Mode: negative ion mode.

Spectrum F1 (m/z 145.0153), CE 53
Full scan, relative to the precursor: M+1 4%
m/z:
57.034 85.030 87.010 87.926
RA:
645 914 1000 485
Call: Tentative composition C5H5O5-. Observed at 497 s.

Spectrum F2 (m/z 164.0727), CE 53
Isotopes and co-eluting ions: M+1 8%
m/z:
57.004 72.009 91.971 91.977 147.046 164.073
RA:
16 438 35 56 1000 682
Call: Losses from the precursor: NH3 to 147.046. Likely formula C9H11NO2 ([M-H]-, ion C9H10NO2-). Observed at 503 s.
Chance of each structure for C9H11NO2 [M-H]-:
Phenylalanine, NC(Cc1ccccc1)C(=O)O: 0.14
other: 0.86

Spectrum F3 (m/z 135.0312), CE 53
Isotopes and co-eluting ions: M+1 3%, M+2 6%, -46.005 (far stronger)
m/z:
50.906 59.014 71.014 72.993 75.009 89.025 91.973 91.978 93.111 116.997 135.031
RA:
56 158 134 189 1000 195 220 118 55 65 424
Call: Tentative composition C5H3N4O-. A better scan would help confirm this. Some main peaks are unassigned, so the spectrum may be mixed. Observed at 503 s.

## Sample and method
Sample origin: Rattus norvegicus
Instrument: Thermo Q Exactive Orbitrap
Study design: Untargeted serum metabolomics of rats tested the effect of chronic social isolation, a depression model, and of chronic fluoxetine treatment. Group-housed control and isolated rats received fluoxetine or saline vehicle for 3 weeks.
Sample: treatment: vehicle (saline); time: 3 weeks treatment; health: chronic social isolation (depression model); material: serum; chromatography: HILIC; SeQuant ZIC-HILIC (150 x 2.1mm,5um)
Title: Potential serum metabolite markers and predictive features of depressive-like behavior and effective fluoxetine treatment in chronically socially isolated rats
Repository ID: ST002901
